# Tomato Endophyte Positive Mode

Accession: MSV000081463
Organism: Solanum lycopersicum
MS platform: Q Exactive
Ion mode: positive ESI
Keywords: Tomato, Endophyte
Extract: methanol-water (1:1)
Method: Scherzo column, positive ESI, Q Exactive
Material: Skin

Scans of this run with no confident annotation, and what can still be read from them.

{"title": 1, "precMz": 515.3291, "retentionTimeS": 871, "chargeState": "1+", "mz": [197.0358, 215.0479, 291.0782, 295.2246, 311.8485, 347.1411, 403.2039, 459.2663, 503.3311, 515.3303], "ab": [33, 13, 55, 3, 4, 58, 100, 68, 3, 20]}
Ion C31H48O4P+, likely [M+H]+ of C31H47O4P; structure open. (p = 0.81).
Peak assignments: 515.3303: C31H48O4P+ precursor; 459.2663: C27H40O4P+ (loss of C4H8); 403.2039: C23H32O4P+ (loss of C8H16); 347.1411: C19H24O4P+ (loss of C12H24); 291.0782: C15H16O4P+; 215.0479: C9H12O4P+; 197.0358: C9H10O3P+

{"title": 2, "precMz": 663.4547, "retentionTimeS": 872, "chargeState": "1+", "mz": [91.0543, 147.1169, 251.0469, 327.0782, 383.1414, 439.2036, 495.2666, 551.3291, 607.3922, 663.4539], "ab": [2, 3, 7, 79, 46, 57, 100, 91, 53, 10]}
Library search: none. Tentative formulas, best first: C42H64O4P+ (score 0.66, explains 96%). Top candidate: [M+H]+ of C42H63O4P. If C42H64O4P+: main product ions: 607.3922 C38H56O4P+, 551.3291 C34H48O4P+, 495.2666 C30H40O4P+, 439.2036 C26H32O4P+, 383.1414 C22H24O4P+, 327.0782 C18H16O4P+, 251.0469 C12H12O4P+. Precursor loses C4H8 to 607.3922.

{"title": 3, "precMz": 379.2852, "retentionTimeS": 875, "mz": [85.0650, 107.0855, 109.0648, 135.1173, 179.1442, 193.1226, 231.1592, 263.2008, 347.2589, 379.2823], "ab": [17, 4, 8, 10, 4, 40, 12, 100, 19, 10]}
Ion C23H39O4+, likely [M+H]+ of C23H38O4; structure open. (p = 0.76).
Peak assignments: 379.2823: C23H39O4+ precursor; 347.2589: C22H35O3+ (loss of CH4O); 263.2008: C17H27O2+ (loss of C6H12O2); 231.1592: C12H23O4+ (loss of C11H16); 193.1226: C12H17O2+ (loss of C11H22O2); 179.1442: C12H19O+; 135.1173: C10H15+; 109.0648: C7H9O+; 107.0855: C8H11+; 85.0650: C5H9O+

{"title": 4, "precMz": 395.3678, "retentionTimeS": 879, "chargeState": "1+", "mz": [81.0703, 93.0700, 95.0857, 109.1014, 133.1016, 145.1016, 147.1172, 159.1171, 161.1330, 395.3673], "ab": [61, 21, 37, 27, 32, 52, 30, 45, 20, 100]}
Ion C29H47+, likely [M+H-2H2O]+ of C29H50O2; structure open. Likely class: Steroids and steroid derivatives. (p = 0.84).
Peak assignments: 395.3673: C29H47+ precursor; 161.1330: C12H17+; 159.1171: C12H15+; 147.1172: C11H15+; 145.1016: C11H13+; 133.1016: C10H13+; 109.1014: C8H13+; 95.0857: C7H11+; 93.0700: C7H9+; 81.0703: C6H9+

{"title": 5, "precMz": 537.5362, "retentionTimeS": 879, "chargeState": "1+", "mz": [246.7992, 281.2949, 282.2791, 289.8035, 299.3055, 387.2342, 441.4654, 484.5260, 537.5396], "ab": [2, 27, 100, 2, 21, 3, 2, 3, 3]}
[M+H]+ of C34H68N2O2; probably N-[2-(hexadecanoylamino)ethyl]hexadecanamide, CCCCCCCCCCCCCCCC(=O)NCCNC(=O)CCCCCCCCCCCCCCC or a near isomer. Likely class: Fatty Acyls. (p = 0.72).
Peak assignments: 537.5396: C34H69N2O2+ precursor; 299.3055: C18H39N2O+; 282.2791: C18H36NO+; 281.2949: C18H37N2+
Possible structures for C34H68N2O2 [M+H]+ (probability): N-[2-(hexadecanoylamino)ethyl]hexadecanamide, CCCCCCCCCCCCCCCC(=O)NCCNC(=O)CCCCCCCCCCCCCCC: 72%; 2-hexyl-N-[2-(2-hexyldecanoylamino)ethyl]decanamide, CCCCCCCCC(CCCCCC)C(=O)NCCNC(=O)C(CCCCCC)CCCCCCCC: 4%; something else: 24%

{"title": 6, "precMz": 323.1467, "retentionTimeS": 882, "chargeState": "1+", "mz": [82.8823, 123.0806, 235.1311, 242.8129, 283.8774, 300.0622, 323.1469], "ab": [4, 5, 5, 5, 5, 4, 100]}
Ion formula probably C15H24NaO6+. This scan alone may not settle the call.

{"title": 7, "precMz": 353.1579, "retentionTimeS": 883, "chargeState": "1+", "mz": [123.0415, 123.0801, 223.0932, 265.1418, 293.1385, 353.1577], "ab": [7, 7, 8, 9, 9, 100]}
Ion C16H26NaO7+, likely [M+Na]+ of C16H26O7; structure open. This scan alone may not settle the call. (p = 0.77).
Peak assignments: 353.1577: C16H26NaO7+ precursor; 293.1385: C16H21O5+ (loss of H5NaO2); 265.1418: C13H22NaO4+ (loss of C3H4O3); 123.0801: C8H11O+; 123.0415: C5H8NaO2+

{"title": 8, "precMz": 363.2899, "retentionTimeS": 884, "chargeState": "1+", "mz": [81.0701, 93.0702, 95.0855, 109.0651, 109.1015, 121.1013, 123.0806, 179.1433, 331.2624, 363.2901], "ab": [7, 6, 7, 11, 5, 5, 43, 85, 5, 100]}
[M+H]+ of C23H38O3; a weak lead is methyl 11-(3,4-dimethyl-5-pentylfuran-2-yl)undec-10-enoate, CCCCCc1oc(C=CCCCCCCCCC(=O)OC)c(C)c1C or something close to it. Likely class: Fatty Acyls. (p = 0.52).
Peak assignments: 363.2901: C23H39O3+ precursor; 331.2624: C22H35O2+ (loss of CH4O); 179.1433: C12H19O+ (loss of C11H20O2); 123.0806: C8H11O+; 121.1013: C9H13+; 109.1015: C8H13+; 109.0651: C7H9O+; 95.0855: C7H11+; 93.0702: C7H9+; 81.0701: C6H9+
Possible structures for C23H38O3 [M+H]+ (probability): methyl 11-(3,4-dimethyl-5-pentylfuran-2-yl)undec-10-enoate, CCCCCc1oc(C=CCCCCCCCCC(=O)OC)c(C)c1C: 35%; something else: 65%

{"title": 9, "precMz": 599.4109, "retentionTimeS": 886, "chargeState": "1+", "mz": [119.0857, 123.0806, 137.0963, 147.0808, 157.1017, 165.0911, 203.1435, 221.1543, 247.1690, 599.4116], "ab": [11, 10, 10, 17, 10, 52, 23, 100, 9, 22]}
Ion formula probably C40H55O4+. (p = 0.81).
Peak assignments: 599.4116: C40H55O4+ precursor; 247.1690: C16H23O2+; 221.1543: C14H21O2+; 203.1435: C14H19O+; 165.0911: C10H13O2+; 157.1017: C12H13+; 147.0808: C10H11O+; 137.0963: C9H13O+; 123.0806: C8H11O+; 119.0857: C9H11+

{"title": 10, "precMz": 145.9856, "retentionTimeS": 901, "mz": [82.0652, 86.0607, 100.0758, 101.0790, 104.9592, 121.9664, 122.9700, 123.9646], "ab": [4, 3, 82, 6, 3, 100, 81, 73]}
Reads as inorganic or metal-containing ion. (p = 0.80)

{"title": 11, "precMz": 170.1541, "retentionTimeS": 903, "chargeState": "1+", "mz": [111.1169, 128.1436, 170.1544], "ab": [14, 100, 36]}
Ion C10H20NO+, likely [M+H]+ of C10H19NO; structure open. (p = 0.92).
Peak assignments: 170.1544: C10H20NO+ precursor; 128.1436: C8H18N+ (loss of C2H2O); 111.1169: C8H15+ (loss of C2H5NO)

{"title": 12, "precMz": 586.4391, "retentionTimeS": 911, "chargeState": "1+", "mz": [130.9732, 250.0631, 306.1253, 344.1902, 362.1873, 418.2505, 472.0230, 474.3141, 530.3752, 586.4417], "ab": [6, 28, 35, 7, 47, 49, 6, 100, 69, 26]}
Ion C36H61NO3P+, likely [M+H]+ of C36H60NO3P; structure open. Likely class: Benzene and substituted derivatives. (p = 0.79).
Peak assignments: 586.4417: C36H61NO3P+ precursor; 530.3752: C32H53NO3P+ (loss of C4H8); 474.3141: C28H45NO3P+ (loss of C8H16); 418.2505: C24H37NO3P+ (loss of C12H24); 362.1873: C20H29NO3P+; 306.1253: C16H21NO3P+; 250.0631: C12H13NO3P+
Possible structures for C36H60NO3P [M+H]+ (probability): CCCCN(CCCC)P(=O)(Oc1ccc(C(C)(C)C)cc1C(C)(C)C)Oc1ccc(C(C)(C)C)cc1C(C)(C)C (in silico): 11%; CC(C)(C)c1cc(C(C)(C)C)c(OP(N)(=O)Oc2c(C(C)(C)C)cc(C(C)(C)C)cc2C(C)(C)C)c(C(C)(C)C)c1 (in silico): 3%; something else: 86%

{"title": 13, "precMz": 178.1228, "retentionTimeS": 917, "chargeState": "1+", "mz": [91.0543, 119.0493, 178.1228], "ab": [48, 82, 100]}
Composition C11H16NO+; not identified further. (p = 1.00).
Peak assignments: 178.1228: C11H16NO+ precursor; 119.0493: C8H7O+ (loss of C3H9N); 91.0543: C7H7+ (loss of C4H9NO)
Possible structures for C11H16NO [M]+ (probability): trimethyl(phenacyl)azanium, C[N+](C)(C)CC(=O)c1ccccc1: 28%; (2-formylphenyl)methyl-trimethylazanium, C[N+](C)(C)Cc1ccccc1C=O: 18%; [(E)-2-(4-hydroxyphenyl)ethenyl]-trimethylazanium, C[N+](C)(C)C=Cc1ccc(O)cc1: 13%; trimethyl-(4-methylbenzoyl)azanium, Cc1ccc(C(=O)[N+](C)(C)C)cc1: 5%; something else: 36%

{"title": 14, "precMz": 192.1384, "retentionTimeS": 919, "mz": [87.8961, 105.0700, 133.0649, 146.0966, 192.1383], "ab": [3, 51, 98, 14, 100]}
Ion C12H18NO+, likely [M+H]+ of C12H17NO; structure open. (p = 0.90).
Peak assignments: 192.1383: C12H18NO+ precursor; 146.0966: C10H12N+ (loss of C2H6O); 133.0649: C9H9O+ (loss of C3H9N); 105.0700: C8H9+ (loss of C4H9NO)

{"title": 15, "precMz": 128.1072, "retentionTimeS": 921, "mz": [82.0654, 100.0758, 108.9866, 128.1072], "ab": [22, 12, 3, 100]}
Ion C7H14NO+, likely [M+H]+ of C7H13NO; structure open. (p = 0.89).
Peak assignments: 128.1072: C7H14NO+ precursor; 100.0758: C5H10NO+ (loss of C2H4); 82.0654: C5H8N+ (loss of C2H6O)

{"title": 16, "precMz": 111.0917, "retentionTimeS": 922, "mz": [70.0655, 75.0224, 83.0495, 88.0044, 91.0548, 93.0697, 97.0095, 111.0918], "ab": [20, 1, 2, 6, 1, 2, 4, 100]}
Composition C6H11N2+; not identified further. This scan alone may not settle the call. (p = 0.97).
Peak assignments: 111.0918: C6H11N2+ precursor; 70.0655: C4H8N+ (loss of C2H3N)

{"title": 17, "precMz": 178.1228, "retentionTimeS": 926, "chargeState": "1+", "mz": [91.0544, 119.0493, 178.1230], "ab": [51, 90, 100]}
Composition C11H16NO+; not identified further. (p = 1.00).
Peak assignments: 178.1230: C11H16NO+ precursor; 119.0493: C8H7O+ (loss of C3H9N); 91.0544: C7H7+ (loss of C4H9NO)
Possible structures for C11H16NO [M]+ (probability): trimethyl(phenacyl)azanium, C[N+](C)(C)CC(=O)c1ccccc1: 28%; (2-formylphenyl)methyl-trimethylazanium, C[N+](C)(C)Cc1ccccc1C=O: 18%; [(E)-2-(4-hydroxyphenyl)ethenyl]-trimethylazanium, C[N+](C)(C)C=Cc1ccc(O)cc1: 13%; trimethyl-(4-methylbenzoyl)azanium, Cc1ccc(C(=O)[N+](C)(C)C)cc1: 5%; something else: 36%

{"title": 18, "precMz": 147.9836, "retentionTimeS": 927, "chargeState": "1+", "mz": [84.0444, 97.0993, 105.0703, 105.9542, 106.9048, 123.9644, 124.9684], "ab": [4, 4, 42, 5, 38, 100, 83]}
Reads as inorganic or metal-containing ion. (p = 0.80)

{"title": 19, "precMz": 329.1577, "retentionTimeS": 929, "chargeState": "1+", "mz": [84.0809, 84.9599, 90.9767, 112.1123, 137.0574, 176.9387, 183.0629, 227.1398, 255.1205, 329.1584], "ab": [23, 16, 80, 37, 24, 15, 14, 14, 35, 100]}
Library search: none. No confident formula. Fragments with one fitting formula: 112.1123 C7H14N+, 84.0809 C5H10N+.

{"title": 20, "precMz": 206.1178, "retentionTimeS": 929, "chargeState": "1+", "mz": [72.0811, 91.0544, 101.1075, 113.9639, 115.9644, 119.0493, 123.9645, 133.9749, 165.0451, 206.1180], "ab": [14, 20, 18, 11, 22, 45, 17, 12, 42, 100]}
Ion formula probably C12H16NO2+.

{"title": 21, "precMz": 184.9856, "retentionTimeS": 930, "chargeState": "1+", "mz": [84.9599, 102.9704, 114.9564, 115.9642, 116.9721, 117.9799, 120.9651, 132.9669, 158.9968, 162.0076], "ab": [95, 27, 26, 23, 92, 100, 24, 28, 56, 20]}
Reads as inorganic or metal-containing ion. (p = 0.80)

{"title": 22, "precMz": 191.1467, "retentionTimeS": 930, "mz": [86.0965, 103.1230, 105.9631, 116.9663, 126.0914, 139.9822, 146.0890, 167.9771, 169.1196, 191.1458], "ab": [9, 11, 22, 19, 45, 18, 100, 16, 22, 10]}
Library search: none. No confident formula. Precursor loses C2H7N to 146.0890.

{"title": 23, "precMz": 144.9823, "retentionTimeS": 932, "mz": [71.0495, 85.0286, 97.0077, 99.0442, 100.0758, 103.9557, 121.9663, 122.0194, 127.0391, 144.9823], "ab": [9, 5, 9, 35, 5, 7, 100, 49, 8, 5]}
Reads as inorganic or metal-containing ion. This scan alone may not settle the call. (p = 0.78)

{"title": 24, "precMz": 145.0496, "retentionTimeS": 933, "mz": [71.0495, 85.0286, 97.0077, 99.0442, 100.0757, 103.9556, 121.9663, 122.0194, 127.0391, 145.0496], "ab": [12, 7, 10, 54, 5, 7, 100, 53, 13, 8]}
Composition C6H9O4+; not identified further. Much of the strong signal is not assigned to this ion.

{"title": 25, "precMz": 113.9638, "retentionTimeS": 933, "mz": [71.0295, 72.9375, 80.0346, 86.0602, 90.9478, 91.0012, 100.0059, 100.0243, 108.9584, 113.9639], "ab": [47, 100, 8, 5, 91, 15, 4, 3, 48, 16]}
Reads as iron adduct ion (FeC2H4NO+). (p = 0.97)

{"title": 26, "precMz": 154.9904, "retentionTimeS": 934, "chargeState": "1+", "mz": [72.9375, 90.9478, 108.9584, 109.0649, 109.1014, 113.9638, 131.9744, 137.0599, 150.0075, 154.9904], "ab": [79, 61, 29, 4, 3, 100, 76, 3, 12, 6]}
Reads as inorganic or metal-containing ion. (p = 0.80)

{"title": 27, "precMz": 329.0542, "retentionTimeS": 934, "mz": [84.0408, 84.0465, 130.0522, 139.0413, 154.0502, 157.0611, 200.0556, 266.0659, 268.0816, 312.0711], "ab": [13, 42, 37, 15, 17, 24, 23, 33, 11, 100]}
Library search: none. No confident formula. Fragments with one fitting formula: 157.0611 C6H9N2O3+, 154.0502 C7H8NO3+.

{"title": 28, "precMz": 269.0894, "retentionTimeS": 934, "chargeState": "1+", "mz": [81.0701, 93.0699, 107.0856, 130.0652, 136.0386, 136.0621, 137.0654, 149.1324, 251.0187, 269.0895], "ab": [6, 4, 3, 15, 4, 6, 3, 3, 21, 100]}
Ion formula probably C13H14N2NaO3+. Possibly formed in the source. (p = 0.77).
Peak assignments: 269.0895: C13H14N2NaO3+ precursor; 136.0386: C7H6NO2+ (loss of C6H8NNaO); 130.0652: C9H8N+ (loss of C4H6NNaO3); 107.0856: C8H11+ (loss of C5H3N2NaO3); 93.0699: C7H9+ (loss of C6H5N2NaO3); 81.0701: C6H9+ (loss of C7H5N2NaO3)

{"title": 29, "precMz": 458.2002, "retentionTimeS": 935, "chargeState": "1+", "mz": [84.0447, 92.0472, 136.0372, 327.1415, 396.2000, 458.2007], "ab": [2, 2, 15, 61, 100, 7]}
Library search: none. Tentative formulas, best first: C19H33NNaO10+ (score 0.83, explains 93%). Top candidate: [M+Na]+ of C19H33NO10. If C19H33NNaO10+: main product ions: 396.2000 C18H31NNaO7+, 327.1415 C14H24NaO7+, 136.0372 C5H7NNaO2+.

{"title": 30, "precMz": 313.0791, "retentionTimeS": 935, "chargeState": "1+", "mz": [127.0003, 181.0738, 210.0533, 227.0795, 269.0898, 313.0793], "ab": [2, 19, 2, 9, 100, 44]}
[M+Na]+ of C14H14N2O5; probably Malonyltryptophan, O=C(O)CC(=O)NC(Cc1c[nH]c2ccccc12)C(=O)O or a near isomer. Likely class: Carboxylic acids and derivatives. (p = 0.79).
Peak assignments: 313.0793: C14H14N2NaO5+ precursor; 269.0898: C13H14N2NaO3+ (loss of CO2); 227.0795: C11H12N2NaO2+ (loss of C3H2O3); 181.0738: C10H10N2Na+ (loss of C4H4O5)
Possible structures for C14H14N2O5 [M+Na]+ (probability): Malonyltryptophan, O=C(O)CC(=O)NC(Cc1c[nH]c2ccccc12)C(=O)O: 47%; something else: 53%
